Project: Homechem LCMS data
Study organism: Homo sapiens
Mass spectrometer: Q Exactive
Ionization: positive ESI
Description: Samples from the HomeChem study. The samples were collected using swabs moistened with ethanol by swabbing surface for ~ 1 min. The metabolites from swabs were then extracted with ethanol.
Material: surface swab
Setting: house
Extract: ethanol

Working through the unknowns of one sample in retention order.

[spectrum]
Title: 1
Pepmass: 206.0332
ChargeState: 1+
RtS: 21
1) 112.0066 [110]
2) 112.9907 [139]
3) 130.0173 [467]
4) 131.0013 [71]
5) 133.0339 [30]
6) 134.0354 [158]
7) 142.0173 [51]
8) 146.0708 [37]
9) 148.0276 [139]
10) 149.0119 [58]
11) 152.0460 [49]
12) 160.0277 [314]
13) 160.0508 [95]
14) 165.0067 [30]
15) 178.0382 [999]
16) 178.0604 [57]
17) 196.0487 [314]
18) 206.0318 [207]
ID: Likely calcium adduct ion: CaC5H12NO5+. Confidence 0.91.

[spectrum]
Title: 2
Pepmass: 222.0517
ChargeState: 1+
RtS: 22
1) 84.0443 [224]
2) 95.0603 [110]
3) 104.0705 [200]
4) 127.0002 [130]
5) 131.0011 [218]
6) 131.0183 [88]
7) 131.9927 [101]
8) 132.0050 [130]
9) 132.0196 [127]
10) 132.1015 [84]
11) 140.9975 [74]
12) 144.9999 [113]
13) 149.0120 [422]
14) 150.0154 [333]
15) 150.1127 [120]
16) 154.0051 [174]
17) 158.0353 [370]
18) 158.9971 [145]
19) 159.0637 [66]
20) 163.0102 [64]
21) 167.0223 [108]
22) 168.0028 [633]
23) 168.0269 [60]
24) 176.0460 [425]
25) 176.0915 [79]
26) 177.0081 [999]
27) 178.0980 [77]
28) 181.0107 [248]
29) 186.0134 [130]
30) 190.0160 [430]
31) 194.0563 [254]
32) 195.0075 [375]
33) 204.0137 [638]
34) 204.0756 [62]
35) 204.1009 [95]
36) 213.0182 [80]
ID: Precursor loses CO to 194.0563, CH2O2 to 176.0460, CH2O2 + H2O to 158.0353. Low-mass fragments fit 104.0705 C4H10NO2+, 95.0603 C5H7N2+, 84.0443 C4H6NO+. Often a marker: 84.0443 (glutamate or glutamine fragment); isomers are possible.

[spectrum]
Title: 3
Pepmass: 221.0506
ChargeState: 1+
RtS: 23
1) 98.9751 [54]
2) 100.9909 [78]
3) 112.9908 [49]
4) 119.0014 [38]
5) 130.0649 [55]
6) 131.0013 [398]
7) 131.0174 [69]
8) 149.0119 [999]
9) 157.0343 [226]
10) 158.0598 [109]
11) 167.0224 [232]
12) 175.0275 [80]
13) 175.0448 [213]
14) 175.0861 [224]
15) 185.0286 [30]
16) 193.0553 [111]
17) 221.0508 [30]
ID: Likely calcium adduct ion: CaC5H15N3O2S+. Confidence 0.55.

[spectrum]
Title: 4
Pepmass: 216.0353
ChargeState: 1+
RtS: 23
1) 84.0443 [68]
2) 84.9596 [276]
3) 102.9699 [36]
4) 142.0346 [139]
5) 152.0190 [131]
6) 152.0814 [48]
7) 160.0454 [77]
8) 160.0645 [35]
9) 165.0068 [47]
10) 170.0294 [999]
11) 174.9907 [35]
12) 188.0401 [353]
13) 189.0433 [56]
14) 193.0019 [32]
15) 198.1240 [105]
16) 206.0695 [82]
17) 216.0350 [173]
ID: Precursor loses CO to 188.0401, CH2O2 to 170.0294, CH2O2 + H2O to 152.0190, C2H2O3 to 142.0346.

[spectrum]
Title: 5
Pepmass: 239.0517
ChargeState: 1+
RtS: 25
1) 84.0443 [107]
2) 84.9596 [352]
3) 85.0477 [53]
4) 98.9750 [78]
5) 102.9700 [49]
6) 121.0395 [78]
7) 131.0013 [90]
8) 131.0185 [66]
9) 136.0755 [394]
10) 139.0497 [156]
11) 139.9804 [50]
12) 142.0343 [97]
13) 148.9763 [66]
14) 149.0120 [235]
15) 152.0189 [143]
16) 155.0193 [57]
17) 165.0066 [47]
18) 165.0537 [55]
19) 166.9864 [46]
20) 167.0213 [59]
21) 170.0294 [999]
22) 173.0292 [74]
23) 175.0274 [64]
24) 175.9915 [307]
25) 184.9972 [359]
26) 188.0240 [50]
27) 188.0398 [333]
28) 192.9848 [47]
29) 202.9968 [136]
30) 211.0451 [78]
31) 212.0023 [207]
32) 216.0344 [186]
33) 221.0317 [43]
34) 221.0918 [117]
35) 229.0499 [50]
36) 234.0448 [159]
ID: No annotation.

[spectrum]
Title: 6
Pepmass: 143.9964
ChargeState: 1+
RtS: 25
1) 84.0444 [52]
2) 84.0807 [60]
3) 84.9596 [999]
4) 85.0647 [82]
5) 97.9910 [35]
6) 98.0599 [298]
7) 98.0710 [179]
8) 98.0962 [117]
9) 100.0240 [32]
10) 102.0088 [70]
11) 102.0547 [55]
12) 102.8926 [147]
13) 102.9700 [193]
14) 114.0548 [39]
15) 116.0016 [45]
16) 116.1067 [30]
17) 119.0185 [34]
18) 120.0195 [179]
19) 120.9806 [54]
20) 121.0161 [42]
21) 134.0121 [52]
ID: Likely calcium adduct ion: CaC4H5N2Na+. A better scan would help confirm this. Confidence 0.78.

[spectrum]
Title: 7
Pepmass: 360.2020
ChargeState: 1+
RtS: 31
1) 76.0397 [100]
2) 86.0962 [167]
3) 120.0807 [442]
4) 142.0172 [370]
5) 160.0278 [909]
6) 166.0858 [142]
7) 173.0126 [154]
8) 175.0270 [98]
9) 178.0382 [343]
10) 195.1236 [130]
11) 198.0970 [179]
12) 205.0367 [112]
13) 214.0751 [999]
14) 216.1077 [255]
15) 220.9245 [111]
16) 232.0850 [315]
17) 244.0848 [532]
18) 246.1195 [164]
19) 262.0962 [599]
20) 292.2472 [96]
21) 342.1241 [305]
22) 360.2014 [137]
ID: Low-mass fragments fit 120.0807 C8H10N+, 86.0962 C5H12N+, 76.0397 C2H6NO2+. Often a marker: 120.0807 (phenylalanine immonium), 86.0962 (leucine or isoleucine immonium); isomers are possible.

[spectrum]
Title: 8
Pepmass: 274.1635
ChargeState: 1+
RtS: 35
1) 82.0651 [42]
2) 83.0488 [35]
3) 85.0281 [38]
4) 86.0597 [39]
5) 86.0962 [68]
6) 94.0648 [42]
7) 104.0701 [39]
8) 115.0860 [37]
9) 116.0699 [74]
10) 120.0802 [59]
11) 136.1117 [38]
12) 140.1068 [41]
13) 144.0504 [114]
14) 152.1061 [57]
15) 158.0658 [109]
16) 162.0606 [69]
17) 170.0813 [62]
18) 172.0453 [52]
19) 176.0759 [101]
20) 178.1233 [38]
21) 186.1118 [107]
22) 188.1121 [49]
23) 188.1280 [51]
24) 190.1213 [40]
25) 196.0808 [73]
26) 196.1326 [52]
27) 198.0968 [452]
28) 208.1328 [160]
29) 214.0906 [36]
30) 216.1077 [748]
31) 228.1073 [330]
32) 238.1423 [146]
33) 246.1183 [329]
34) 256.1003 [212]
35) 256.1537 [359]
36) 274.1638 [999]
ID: Ion formula probably C13H24NO5+. A better scan would help confirm this. Some main peaks are unassigned, so the spectrum may be mixed.

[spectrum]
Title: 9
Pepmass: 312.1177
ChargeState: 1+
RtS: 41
1) 110.0711 [32]
2) 121.0394 [124] C6H5N2O+
3) 128.0704 [67] C6H10NO2+
4) 139.0500 [86] C6H7N2O2+
5) 140.0532 [44]
6) 142.0496 [58] C6H8NO3+
7) 156.0650 [32]
8) 189.0663 [43] C10H9N2O2+
9) 197.1288 [52] C10H17N2O2+
10) 206.0923 [57] C10H12N3O2+
11) 207.0764 [33]
12) 216.0769 [64] C11H10N3O2+
13) 234.0876 [79] C11H12N3O3+
14) 248.1030 [34]
15) 262.0818 [999] C12H12N3O4+
16) 266.1133 [57] C12H16N3O4+
17) 276.0968 [36]
18) 280.0922 [430] C12H14N3O5+
19) 294.1078 [345] C13H16N3O5+
20) 312.1190 [291] C13H18N3O6+ precursor
ID: Ion formula probably C13H18N3O6+. Confidence 0.63.

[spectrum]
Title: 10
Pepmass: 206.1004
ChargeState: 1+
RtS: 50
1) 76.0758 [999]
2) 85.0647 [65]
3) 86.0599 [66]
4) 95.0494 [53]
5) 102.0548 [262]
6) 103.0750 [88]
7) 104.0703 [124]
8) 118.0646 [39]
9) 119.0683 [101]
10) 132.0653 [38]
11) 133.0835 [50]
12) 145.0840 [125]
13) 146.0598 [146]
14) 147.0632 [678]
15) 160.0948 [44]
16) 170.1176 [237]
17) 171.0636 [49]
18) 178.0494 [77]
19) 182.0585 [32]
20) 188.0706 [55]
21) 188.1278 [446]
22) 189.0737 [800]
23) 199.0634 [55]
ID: Composition C11H13N2O2+; not identified further. The selected precursor is its M+1 isotope peak.

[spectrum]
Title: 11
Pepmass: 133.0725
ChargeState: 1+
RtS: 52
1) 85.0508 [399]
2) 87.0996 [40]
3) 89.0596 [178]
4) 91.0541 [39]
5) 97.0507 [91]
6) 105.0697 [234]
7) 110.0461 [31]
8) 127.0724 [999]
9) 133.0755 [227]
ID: Low-mass fragments fit 89.0596 C4H9O2+. Often a marker: 89.0596 (polyethylene glycol unit); isomers are possible.

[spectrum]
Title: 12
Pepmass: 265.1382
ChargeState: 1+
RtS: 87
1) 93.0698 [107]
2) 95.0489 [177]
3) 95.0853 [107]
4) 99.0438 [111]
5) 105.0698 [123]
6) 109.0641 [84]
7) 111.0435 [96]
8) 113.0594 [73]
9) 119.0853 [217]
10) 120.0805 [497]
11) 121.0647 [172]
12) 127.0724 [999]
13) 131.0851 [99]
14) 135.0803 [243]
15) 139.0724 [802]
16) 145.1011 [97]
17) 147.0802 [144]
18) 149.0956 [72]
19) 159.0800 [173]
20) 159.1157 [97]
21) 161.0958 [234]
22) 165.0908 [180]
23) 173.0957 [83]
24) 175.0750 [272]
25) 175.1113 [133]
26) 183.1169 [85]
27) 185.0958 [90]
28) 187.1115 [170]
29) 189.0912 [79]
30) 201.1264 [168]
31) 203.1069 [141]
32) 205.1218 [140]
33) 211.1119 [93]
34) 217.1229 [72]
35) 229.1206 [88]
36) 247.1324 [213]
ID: Low-mass fragments fit 149.0956 C10H13O+, 145.1011 C11H13+, 135.0803 C9H11O+, 131.0851 C10H11+, 121.0647 C8H9O+, 120.0805 C8H10N+, 119.0853 C9H11+, 113.0594 C6H9O2+, 105.0698 C8H9+, 99.0438 C5H7O2+, 95.0853 C7H11+, 95.0489 C6H7O+, 93.0698 C7H9+. Often a marker: 120.0805 (phenylalanine immonium); isomers are possible.

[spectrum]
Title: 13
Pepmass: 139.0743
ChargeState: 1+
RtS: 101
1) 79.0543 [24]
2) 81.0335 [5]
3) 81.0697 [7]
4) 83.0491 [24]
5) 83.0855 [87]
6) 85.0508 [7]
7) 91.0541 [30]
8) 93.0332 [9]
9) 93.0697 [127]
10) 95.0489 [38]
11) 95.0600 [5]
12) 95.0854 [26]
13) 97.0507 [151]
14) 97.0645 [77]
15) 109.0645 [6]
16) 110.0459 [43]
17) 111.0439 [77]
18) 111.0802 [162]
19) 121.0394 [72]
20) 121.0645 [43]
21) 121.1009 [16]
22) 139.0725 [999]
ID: Precursor loses CO to 111.0802, C2H4 to 111.0439, C2H2O to 97.0645, CH2O2 to 93.0697. Low-mass fragments fit 121.0645 C8H9O+, 111.0802 C7H11O+, 111.0439 C6H7O2+, 97.0645 C6H9O+, 97.0507 C3H5N4+, 95.0854 C7H11+, 95.0489 C6H7O+, 93.0697 C7H9+, 93.0332 C6H5O+, 91.0541 C7H7+, 83.0855 C6H11+, 83.0491 C5H7O+, 79.0543 C6H7+. Often a marker: 91.0541 (benzyl or tropylium); isomers are possible.

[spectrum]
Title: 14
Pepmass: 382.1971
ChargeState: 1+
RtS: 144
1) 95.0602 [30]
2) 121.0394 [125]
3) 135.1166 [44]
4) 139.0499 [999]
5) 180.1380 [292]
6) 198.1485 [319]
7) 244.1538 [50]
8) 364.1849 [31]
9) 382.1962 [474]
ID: Candidate ion formulas, none certain: C18H28N3O6+ (score 0.89, explains 100%). Top candidate: [M+H]+ of C18H27N3O6. Assuming C18H28N3O6+: fragment formulas: 244.1538 C12H22NO4+, 198.1485 C11H20NO2+, 180.1380 C11H18NO+, 139.0499 C6H7N2O2+, 135.1166 C10H15+, 121.0394 C6H5N2O+.

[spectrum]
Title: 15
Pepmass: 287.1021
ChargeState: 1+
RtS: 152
1) 85.0378 [35]
2) 103.0522 [186]
3) 107.0471 [100]
4) 121.0376 [221]
5) 131.0470 [269]
6) 149.0596 [41] C9H9O2+
7) 259.0849 [33]
8) 269.0916 [999] C15H13N2O3+
9) 287.1026 [157] C15H15N2O4+ precursor
ID: C15H15N2O4+; most likely C15H14N2O4 as [M+H]+. No structure assigned. Confidence 0.72.

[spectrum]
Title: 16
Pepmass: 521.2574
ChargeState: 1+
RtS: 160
1) 87.0444 [54] C4H7O2+
2) 89.0597 [270] C4H9O2+
3) 91.0724 [40]
4) 125.9898 [40]
5) 133.0859 [134] C6H13O3+
6) 151.0398 [40]
7) 151.8367 [46]
8) 153.9818 [42]
9) 217.0755 [61]
10) 465.4750 [45]
11) 521.2564 [999] C22H42NaO12+ precursor
ID: C22H42NaO12+; most likely C22H42O12 as [M+Na]+. No structure assigned. Another ion of the same compound would help confirm this. Confidence 0.75.
